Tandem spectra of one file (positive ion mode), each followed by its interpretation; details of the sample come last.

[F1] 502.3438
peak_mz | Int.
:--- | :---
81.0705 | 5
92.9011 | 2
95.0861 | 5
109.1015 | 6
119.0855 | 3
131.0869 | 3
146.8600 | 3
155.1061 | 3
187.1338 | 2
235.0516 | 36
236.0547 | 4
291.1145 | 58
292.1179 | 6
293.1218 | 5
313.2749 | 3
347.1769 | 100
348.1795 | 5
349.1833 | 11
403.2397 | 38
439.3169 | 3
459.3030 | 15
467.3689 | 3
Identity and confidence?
Low-mass fragments fit 109.1015 C8H13+, 95.0861 C7H11+. No formula scored well. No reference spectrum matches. RT = 704 s

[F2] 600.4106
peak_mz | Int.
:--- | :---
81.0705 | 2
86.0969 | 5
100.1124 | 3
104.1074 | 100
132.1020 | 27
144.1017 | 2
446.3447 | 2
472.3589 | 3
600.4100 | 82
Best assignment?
Low-mass fragments fit 132.1020 C6H14NO2+, 104.1074 C5H14NO+. Possible markers: 104.1074 (choline). No formula scored well. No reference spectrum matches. RT = 767 s

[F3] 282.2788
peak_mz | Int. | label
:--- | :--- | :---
81.0704 | 32 | C6H9+
83.0861 | 48 | C6H11+ loss of C12H25NO
93.0703 | 14 | C7H9+ loss of C11H27NO
95.0859 | 42 | C7H11+ loss of C11H25NO
97.0652 | 13 | C6H9O+ loss of C12H27N
97.1016 | 55 | C7H13+ loss of C11H23NO
100.0761 | 20 | C5H10NO+ loss of C13H26
107.0858 | 17 | C8H11+ loss of C10H25NO
109.1015 | 26 | C8H13+ loss of C10H23NO
111.0807 | 18 | C7H11O+ loss of C11H25N
111.1171 | 26 | C8H15+ loss of C10H21NO
114.0915 | 19 | C6H12NO+ loss of C12H24
121.1013 | 25 | C9H13+ loss of C9H23NO
128.1073 | 12 | C7H14NO+ loss of C11H22
135.1169 | 37 | C10H15+ loss of C8H21NO
149.1324 | 23 | C11H17+ loss of C7H19NO
163.1482 | 14 | 
223.0638 | 14 | 
225.0426 | 16 | 
247.2418 | 46 | C18H31+ loss of H2O + NH3
265.2525 | 35 | C18H33O+ loss of NH3
282.2788 | 100 | C18H36NO+ precursor
Best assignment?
Tentatively the lipid FA 18:1 amide (C18H35NO, [M+H]+). Confidence 0.52. RT = 681 s

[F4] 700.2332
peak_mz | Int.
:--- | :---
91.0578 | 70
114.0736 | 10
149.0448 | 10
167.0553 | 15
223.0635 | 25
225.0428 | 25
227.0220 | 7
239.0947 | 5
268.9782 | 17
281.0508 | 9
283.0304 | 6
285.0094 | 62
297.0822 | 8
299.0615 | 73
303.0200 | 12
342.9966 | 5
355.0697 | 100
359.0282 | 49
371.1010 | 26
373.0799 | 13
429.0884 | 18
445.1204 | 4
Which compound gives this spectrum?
Likely siloxane background ion. Confidence 0.95. RT = 712 s

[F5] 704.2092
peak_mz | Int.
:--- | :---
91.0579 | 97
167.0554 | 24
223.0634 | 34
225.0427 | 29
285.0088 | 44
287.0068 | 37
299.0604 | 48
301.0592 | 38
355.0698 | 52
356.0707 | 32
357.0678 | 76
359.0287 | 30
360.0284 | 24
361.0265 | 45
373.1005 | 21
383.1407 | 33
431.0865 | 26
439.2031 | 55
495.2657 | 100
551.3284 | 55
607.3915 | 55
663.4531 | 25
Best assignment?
No formula scored well. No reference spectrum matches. RT = 719 s

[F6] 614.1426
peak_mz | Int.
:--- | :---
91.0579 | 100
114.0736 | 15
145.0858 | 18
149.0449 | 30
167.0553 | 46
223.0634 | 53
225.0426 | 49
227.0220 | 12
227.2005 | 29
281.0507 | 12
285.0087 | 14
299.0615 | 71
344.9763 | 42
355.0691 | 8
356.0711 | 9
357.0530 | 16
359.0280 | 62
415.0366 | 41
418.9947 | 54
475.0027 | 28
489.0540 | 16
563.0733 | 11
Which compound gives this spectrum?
Low-mass fragments fit 149.0449 C5H9O5+, 145.0858 C7H13O3+. No formula scored well. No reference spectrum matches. RT = 682 s

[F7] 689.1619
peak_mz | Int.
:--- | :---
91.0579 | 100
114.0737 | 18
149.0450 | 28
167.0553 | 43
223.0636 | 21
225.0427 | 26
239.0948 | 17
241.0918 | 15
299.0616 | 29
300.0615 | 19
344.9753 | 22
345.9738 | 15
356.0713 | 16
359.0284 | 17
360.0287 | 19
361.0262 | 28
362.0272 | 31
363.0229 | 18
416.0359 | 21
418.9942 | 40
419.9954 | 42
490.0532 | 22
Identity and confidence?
Low-mass fragments fit 149.0450 C5H9O5+. No formula scored well. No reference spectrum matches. RT = 700 s

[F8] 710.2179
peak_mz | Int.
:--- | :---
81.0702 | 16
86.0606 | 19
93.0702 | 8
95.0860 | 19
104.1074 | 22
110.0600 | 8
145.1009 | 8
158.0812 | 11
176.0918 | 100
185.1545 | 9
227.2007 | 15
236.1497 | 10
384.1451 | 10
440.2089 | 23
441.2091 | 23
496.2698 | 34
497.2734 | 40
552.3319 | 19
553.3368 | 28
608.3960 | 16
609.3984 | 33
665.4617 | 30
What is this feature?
Low-mass fragments fit 158.0812 C7H12NO3+, 110.0600 C6H8NO+, 104.1074 C5H14NO+, 95.0860 C7H11+, 93.0702 C7H9+, 86.0606 C4H8NO+, 81.0702 C6H9+. Possible markers: 104.1074 (choline). No formula scored well. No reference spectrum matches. RT = 715 s

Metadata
Source given for the study: environmental samples
Acquired on: Q Exactive
Study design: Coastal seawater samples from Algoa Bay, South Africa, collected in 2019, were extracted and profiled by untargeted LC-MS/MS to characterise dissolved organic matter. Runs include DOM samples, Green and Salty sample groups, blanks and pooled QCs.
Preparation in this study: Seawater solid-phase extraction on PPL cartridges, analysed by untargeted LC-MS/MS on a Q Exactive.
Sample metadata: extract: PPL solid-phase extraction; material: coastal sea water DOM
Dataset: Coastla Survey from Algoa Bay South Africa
